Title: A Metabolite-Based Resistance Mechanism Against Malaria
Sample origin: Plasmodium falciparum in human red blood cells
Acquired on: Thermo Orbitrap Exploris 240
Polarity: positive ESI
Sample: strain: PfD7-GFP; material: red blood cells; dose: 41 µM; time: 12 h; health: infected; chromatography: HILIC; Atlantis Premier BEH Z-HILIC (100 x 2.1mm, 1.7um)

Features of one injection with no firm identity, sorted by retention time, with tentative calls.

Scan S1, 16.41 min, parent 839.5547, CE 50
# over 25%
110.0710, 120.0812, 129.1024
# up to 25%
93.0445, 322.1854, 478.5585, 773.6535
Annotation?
By mass alone: 129.1024 C6H13N2O+, 110.0710 C5H8N3+, 93.0445 C5H5N2+. The spectrum may be mixed.

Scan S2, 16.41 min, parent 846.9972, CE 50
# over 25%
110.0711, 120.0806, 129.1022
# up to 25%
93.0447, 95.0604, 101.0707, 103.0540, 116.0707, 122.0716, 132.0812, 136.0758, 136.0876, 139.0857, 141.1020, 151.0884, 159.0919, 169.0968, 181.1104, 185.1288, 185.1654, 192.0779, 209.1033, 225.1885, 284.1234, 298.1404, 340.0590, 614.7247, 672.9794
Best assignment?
By mass alone: 169.0968 C8H13N2O2+, 159.0919 C10H11N2+, 141.1020 C7H13N2O+, 136.0758 C8H10NO+, 129.1022 C6H13N2O+, 120.0806 C8H10N+, 110.0711 C5H8N3+, 95.0604 C5H7N2+, 93.0447 C5H5N2+.

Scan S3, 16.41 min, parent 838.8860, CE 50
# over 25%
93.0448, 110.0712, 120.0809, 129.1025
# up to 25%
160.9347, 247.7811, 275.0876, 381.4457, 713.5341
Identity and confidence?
By mass alone: 129.1025 C6H13N2O+, 120.0809 C8H10N+, 110.0712 C5H8N3+, 93.0448 C5H5N2+. The spectrum may be mixed.
